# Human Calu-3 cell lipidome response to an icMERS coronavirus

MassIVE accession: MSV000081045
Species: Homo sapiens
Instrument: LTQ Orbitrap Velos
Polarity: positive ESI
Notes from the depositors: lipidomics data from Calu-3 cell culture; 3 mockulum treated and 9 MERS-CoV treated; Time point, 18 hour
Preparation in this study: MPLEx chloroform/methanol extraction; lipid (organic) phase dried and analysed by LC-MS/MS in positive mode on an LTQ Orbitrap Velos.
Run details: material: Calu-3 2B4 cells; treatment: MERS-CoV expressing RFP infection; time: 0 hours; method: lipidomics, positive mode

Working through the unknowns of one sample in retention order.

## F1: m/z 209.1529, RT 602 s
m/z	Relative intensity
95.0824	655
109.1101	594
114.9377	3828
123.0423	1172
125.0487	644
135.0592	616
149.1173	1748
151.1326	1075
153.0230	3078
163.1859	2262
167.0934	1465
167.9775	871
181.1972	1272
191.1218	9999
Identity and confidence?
Best ion formula, uncertain: C13H21O2+. A better scan would help confirm this. Much of the strong signal is not assigned to this ion.

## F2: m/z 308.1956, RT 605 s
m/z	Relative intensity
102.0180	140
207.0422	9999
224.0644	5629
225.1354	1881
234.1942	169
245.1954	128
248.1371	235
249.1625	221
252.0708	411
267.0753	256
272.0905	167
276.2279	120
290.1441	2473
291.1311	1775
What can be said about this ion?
Composition C16H26N3O3+; not identified further. A better scan would help confirm this. Much of the strong signal is not assigned to this ion.

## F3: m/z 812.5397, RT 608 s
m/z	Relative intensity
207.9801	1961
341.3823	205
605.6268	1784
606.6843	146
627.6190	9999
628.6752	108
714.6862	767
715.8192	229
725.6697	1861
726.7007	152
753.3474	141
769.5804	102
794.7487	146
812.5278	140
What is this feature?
Best ion formula, uncertain: C44H79NO10P+. A better scan would help confirm this. Much of the strong signal is not assigned to this ion.
